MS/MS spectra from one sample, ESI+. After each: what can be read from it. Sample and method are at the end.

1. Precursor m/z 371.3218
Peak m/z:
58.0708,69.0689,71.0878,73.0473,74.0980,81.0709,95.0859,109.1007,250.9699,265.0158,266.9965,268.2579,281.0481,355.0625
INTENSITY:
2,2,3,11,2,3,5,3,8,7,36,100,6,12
Ion formula probably C21H43N2O3+. Some main peaks are unassigned, so the spectrum may be mixed. tR 7.2 min.

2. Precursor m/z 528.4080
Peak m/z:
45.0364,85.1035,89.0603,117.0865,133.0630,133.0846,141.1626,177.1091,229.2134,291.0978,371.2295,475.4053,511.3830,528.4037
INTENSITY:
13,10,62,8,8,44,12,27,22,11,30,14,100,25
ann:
-,-,C4H9O2+,-,-,C6H13O3+,C10H21+,-,-,-,C16H35O9+ (C10H23N lost),-,C26H55O9+ (NH3 lost),-
Likely formula C26H54O9 ([M+NH4]+, ion C26H58NO9+). Likely class: Organooxygen compounds. This scan alone may not settle the call. tR 7.2 min.
Ranked candidates for C26H54O9 [M+NH4]+: CCCCCCCCCCOCCOCCOCCOCCOCCOCCOCCOCCO (0.47) | other (0.53)

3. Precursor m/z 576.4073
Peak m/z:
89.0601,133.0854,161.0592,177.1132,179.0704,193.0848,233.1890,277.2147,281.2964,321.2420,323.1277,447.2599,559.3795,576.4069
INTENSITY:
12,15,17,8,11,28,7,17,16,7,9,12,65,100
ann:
C4H9O2+,C6H13O3+,C10H9O2+,C8H17O4+,C10H11O3+,C11H13O3+,C16H25O+,C18H29O2+,-,-,-,C22H39O9+ (C8H19N lost),C30H55O9+ (NH3 lost),precursor
Tentatively Anapoe-X-114, CC(C)(C)CC(C)(C)c1ccc(OCCOCCOCCOCCOCCOCCOCCOCCO)cc1 or a related isomer (C30H54O9, [M+NH4]+). Likely class: Benzene and substituted derivatives. tR 7.2 min.
Ranked candidates for C30H54O9 [M+NH4]+: Anapoe-X-114, CC(C)(C)CC(C)(C)c1ccc(OCCOCCOCCOCCOCCOCCOCCOCCO)cc1 (0.41) | CCCCCCCCc1ccc(OCCOCCOCCOCCOCCOCCOCCOCCO)cc1 (0.06) | other (0.53)

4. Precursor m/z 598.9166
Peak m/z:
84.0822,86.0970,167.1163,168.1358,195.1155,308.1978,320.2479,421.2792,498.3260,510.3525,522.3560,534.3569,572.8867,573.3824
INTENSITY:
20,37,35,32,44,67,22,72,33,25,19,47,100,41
Low-mass fragments fit 86.0970 C5H12N+, 84.0822 C5H10N+. tR 7.2 min.

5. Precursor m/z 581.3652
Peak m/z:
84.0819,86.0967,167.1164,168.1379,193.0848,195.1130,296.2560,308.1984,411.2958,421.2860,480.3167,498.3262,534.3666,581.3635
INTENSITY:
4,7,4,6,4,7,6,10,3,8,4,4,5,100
Low-mass fragments fit 86.0967 C5H12N+, 84.0819 C5H10N+. tR 7.2 min.

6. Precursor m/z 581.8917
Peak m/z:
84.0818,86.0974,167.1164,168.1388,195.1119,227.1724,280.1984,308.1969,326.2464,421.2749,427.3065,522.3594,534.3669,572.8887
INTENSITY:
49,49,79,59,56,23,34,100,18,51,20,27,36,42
Low-mass fragments fit 86.0974 C5H12N+, 84.0818 C5H10N+. tR 7.2 min.

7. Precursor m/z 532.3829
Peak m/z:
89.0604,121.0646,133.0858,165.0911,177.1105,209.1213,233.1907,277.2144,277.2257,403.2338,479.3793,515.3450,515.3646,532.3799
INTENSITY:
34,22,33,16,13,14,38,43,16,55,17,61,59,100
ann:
-,C8H9O+,-,C10H13O2+,-,-,C16H25O+,C18H29O2+,-,C20H35O8+ (C8H19N lost),-,-,-,precursor
Ion formula probably C28H54NO8+. This scan alone may not settle the call. tR 7.2 min.

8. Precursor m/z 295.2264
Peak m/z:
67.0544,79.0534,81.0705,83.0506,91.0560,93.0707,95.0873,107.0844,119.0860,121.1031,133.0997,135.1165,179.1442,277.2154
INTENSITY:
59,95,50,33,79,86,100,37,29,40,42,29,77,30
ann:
C5H7+,C6H7+,C6H9+,C5H7O+,-,C7H9+,-,C8H11+ (C10H20O3 lost),C9H11+ (C9H20O3 lost),-,C10H13+ (C8H18O3 lost),C10H15+ (C8H16O3 lost),C12H19O+ (C6H12O2 lost),C18H29O2+ (H2O lost)
Likely formula C18H30O3 ([M+H]+, ion C18H31O3+). tR 7.2 min.

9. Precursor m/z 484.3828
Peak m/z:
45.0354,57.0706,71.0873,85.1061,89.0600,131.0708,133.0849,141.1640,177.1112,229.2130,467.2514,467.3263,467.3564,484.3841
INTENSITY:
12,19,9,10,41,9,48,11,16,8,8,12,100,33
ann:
-,C4H9+,-,-,C4H9O2+,C6H11O3+,C6H13O3+,C10H21+,C8H17O4+,-,-,-,C24H51O8+ (NH3 lost),precursor
Tentatively CCCCCCCCCCOCCOCCOCCOCCOCCOCCOCCO or a related isomer (C24H50O8, [M+NH4]+). Likely class: Organooxygen compounds. tR 7.2 min.
Ranked candidates for C24H50O8 [M+NH4]+: CCCCCCCCCCOCCOCCOCCOCCOCCOCCOCCO (0.62) | other (0.38)

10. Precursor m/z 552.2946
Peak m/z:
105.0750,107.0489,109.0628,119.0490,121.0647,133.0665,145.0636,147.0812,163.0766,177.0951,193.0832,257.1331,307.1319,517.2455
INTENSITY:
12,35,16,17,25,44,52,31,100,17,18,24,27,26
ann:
-,C7H7O+,-,C8H7O+,C8H9O+,C9H9O+,C10H9O+,C10H11O+,C10H11O2+,-,-,C20H17+,C20H19O3+,-
Ion formula probably C32H42NO7+. This scan alone may not settle the call. tR 7.2 min.

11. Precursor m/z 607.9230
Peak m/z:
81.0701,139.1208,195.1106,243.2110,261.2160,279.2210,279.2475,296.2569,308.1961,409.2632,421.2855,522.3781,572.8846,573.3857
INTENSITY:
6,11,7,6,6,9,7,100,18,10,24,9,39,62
Neutral losses: H2O + NH3 to 572.8846. Low-mass fragments fit 81.0701 C6H9+. tR 7.2 min.

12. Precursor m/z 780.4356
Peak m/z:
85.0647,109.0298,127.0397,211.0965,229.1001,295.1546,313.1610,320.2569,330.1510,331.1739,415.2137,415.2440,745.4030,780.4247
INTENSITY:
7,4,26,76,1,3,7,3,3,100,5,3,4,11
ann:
C5H9O+,-,C6H7O3+,C11H15O4+,-,-,C23H21O+,-,-,C16H27O7+,-,-,C37H61O15+ (H2O + NH3 lost),-
Likely formula C37H62O16 ([M+NH4]+, ion C37H66NO16+). Likely class: Saccharolipids. tR 7.2 min.
Ranked candidates for C37H62O16 [M+NH4]+: CC(C)CC(=O)OC1C(CO)OC(OC2(CO)OC(CO)C(OC(=O)CC(C)C)C2OC(=O)CC(C)C)C(OC(=O)CC(C)C)C1OC(=O)CC(C)C (0.28) | CC(C)CC(=O)OCC1OC(COC(=O)CC(C)C)(OC2OC(CO)C(OC(=O)CC(C)C)C(OC(=O)CC(C)C)C2OC(=O)CC(C)C)C(O)C1O (0.09) | CC(C)CC(=O)OCC1OC(CO)(OC2OC(CO)C(OC(=O)CC(C)C)C(O)C2OC(=O)CC(C)C)C(OC(=O)CC(C)C)C1OC(=O)CC(C)C (0.05) | CC(C)CC(=O)OCC1OC(OC2(CO)OC(COC(=O)CC(C)C)C(OC(=O)CC(C)C)C2OC(=O)CC(C)C)C(OC(=O)CC(C)C)C(O)C1O (0.04) | other (0.54)

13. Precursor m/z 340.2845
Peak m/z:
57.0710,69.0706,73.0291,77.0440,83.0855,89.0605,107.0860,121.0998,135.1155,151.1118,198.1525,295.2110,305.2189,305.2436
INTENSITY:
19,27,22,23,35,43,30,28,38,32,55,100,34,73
Ion formula probably C20H38NO3+. tR 7.2 min.

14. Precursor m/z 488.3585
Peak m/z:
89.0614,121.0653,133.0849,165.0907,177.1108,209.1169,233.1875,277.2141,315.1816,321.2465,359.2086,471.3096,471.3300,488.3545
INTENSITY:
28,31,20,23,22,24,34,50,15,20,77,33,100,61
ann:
-,C8H9O+,-,C10H13O2+,-,C12H17O3+,C16H25O+ (*CCOc1ccc(C(C)(C)CC(C)(C)C)cc1),-,C16H27O6+ (C10H23NO lost),-,C18H31O7+ (*c1ccc(OCCOCCOCCOCCOCCOCCO)cc1),-,C26H47O7+ (NH3 lost),precursor
[M+NH4]+ of C26H46O7, probably CC(C)(C)CC(C)(C)c1ccc(OCCOCCOCCOCCOCCOCCO)cc1. Likely class: Benzene and substituted derivatives. tR 7.2 min.
Ranked candidates for C26H46O7 [M+NH4]+: CC(C)(C)CC(C)(C)c1ccc(OCCOCCOCCOCCOCCOCCO)cc1 (0.76) | other (0.24)

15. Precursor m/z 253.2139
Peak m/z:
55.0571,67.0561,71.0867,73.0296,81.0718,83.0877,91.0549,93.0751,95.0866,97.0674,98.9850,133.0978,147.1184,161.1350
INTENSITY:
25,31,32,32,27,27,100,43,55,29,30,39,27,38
The ion is C16H29O2+. This scan alone may not settle the call. Some main peaks are unassigned, so the spectrum may be mixed. tR 7.2 min.

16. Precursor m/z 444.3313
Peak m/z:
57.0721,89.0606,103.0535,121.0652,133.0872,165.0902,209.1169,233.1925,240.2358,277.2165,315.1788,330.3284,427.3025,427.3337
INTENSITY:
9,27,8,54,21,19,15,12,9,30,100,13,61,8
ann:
-,-,C8H7+,C8H9O+,-,C10H13O2+,C12H17O3+,-,-,-,C16H27O6+ (*c1ccc(OCCOCCOCCOCCOCCO)cc1),-,C24H43O6+ (NH3 lost),-
[M+NH4]+ of C24H42O6, probably CC(C)(C)CC(C)(C)c1ccc(OCCOCCOCCOCCOCCO)cc1. Likely class: Benzene and substituted derivatives. tR 7.3 min.
Ranked candidates for C24H42O6 [M+NH4]+: CC(C)(C)CC(C)(C)c1ccc(OCCOCCOCCOCCOCCO)cc1 (0.71) | CCCCCC(C)(C)c1ccc(OCCOCCOCCOCCOCCO)cc1 (0.05) | other (0.24)

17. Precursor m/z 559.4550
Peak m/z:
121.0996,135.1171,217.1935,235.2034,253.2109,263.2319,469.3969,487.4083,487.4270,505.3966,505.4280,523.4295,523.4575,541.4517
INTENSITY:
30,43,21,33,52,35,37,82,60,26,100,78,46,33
The ion is C32H63O7+. This scan alone may not settle the call. tR 7.3 min.

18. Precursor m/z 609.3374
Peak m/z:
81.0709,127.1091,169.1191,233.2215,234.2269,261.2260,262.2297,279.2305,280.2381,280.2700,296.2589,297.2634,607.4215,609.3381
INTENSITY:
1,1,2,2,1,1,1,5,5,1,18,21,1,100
The ion is C34H50NaO8+. Another ion of the same compound would help confirm this. tR 7.3 min.

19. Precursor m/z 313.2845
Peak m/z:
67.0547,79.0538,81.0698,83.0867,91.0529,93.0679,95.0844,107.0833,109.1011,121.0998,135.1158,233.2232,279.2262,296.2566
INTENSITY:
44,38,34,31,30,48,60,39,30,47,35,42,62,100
Neutral losses: NH3 to 296.2566. Low-mass fragments fit 83.0867 C6H11+, 67.0547 C5H7+. tR 7.3 min.

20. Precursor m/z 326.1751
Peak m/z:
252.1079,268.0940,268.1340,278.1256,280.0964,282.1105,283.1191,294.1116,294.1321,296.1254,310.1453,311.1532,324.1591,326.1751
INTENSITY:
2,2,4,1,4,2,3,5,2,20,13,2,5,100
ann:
-,C16H14NO3+ (C4H10 lost),C17H18NO2+ (C3H6O lost),-,-,C17H16NO3+ (C3H8 lost),-,-,-,C18H18NO3+ (C2H6 lost),C19H20NO3+ (CH4 lost),-,-,precursor
Likely formula C20H23NO3 ([M+H]+, ion C20H24NO3+). tR 7.3 min.

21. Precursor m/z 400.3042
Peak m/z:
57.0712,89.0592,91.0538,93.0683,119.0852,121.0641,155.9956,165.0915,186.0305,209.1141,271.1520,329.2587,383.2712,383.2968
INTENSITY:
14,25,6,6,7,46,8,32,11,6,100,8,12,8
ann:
C4H9+ (*C(C)(C)C),-,C7H7+,C7H9+,C9H11+,C8H9O+,-,C10H13O2+,-,-,C14H23O5+ (*c1ccc(OCCOCCOCCOCCO)cc1),-,-,-
[M+NH4]+ of C22H38O5, probably Triton X-45(n=4), CC(C)(C)CC(C)(C)c1ccc(OCCOCCOCCOCCO)cc1. Likely class: Benzene and substituted derivatives. tR 7.3 min.
Ranked candidates for C22H38O5 [M+NH4]+: Triton X-45(n=4), CC(C)(C)CC(C)(C)c1ccc(OCCOCCOCCOCCO)cc1 (0.78) | other (0.22)

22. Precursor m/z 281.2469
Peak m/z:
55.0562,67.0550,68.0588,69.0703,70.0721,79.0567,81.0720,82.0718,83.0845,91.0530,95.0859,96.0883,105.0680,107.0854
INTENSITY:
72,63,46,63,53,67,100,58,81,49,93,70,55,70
The ion is C18H33O2+. Some main peaks are unassigned, so the spectrum may be mixed. tR 7.3 min.

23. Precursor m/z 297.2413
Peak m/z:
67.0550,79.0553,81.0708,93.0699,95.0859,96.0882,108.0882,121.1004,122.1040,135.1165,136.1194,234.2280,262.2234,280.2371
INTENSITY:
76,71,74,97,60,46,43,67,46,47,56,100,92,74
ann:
C5H7+,C6H7+,C6H9+,C7H9+,C7H11+,-,-,C9H13+ (C9H20O3 lost),-,C10H15+ (C8H18O3 lost),-,-,-,-
The ion is C18H33O3+. tR 7.3 min.

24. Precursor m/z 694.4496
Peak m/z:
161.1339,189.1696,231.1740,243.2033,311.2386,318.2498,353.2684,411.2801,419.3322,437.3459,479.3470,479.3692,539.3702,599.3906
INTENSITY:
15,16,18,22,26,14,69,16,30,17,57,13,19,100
Not annotated. tR 7.3 min.

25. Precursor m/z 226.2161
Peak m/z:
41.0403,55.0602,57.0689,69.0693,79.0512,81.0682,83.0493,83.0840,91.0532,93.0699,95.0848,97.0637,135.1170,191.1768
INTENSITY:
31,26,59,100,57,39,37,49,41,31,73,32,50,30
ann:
C3H5+ (C11H23NO lost),-,C4H9+ (C10H19NO lost),C5H9+ (C9H19NO lost),-,C6H9+ (C8H19NO lost),C5H7O+ (C9H21N lost),C6H11+ (C8H17NO lost),C7H7+ (C7H21NO lost),C7H9+ (C7H19NO lost),C7H11+ (C7H17NO lost),C6H9O+ (C8H19N lost),-,-
Likely formula C14H27NO ([M+H]+, ion C14H28NO+). tR 7.3 min.

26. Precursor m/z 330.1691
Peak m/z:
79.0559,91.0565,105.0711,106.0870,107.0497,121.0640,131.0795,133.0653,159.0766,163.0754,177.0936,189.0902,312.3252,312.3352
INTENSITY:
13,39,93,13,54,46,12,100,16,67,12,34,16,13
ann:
C6H7+,-,C8H9+,-,C7H7O+,C8H9O+,-,C9H9O+ (C10H15NO3 lost),-,C10H11O2+ (C9H13NO2 lost),-,C12H13O2+ (C7H11NO2 lost),-,-
[M+NH4]+ of C19H20O4; probably c1cc(OCC2CO2)ccc1Cc1ccc(OCC2CO2)cc1 or a near isomer. tR 7.3 min.
Ranked candidates for C19H20O4 [M+NH4]+: c1cc(OCC2CO2)ccc1Cc1ccc(OCC2CO2)cc1 (0.12) | other (0.88)

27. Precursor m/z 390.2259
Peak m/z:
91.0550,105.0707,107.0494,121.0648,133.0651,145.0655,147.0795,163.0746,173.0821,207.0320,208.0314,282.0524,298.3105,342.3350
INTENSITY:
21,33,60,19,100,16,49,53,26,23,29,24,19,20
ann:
C7H7+,C8H9+,C7H7O+,C8H9O+,C9H9O+,C10H9O+,C10H11O+,C10H11O2+,C8H13O4+,-,-,-,-,-
Ion formula probably C22H32NO5+. tR 7.3 min.

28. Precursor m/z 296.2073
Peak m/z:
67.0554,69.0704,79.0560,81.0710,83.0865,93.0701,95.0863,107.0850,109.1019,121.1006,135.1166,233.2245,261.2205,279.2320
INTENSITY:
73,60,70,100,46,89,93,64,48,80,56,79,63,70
Low-mass fragments fit 109.1019 C8H13+, 95.0863 C7H11+, 93.0701 C7H9+, 83.0865 C6H11+, 81.0710 C6H9+, 69.0704 C5H9+, 67.0554 C5H7+. Candidate ion formulas, none certain: C13H30NO6+, score 0.23. tR 7.4 min.

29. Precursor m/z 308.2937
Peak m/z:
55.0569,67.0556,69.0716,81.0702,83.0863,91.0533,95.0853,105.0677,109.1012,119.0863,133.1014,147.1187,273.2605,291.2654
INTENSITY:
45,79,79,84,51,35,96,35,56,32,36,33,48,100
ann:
-,C5H7+,-,C6H9+,C6H11+,C7H7+,C7H11+,-,C8H13+ (C12H25NO lost),C9H11+ (C11H27NO lost),C10H13+ (C10H25NO lost),-,C20H33+ (H2O + NH3 lost),C20H35O+ (NH3 lost)
Likely formula C20H37NO ([M+H]+, ion C20H38NO+). tR 7.4 min.

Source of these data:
Source given for the study: unidentified soil organisms
Instrument: TripleTOF 5600
Material: soil
Method: positive mode, TripleTOF 5600
Data set: Nitrogen deposition soil samples
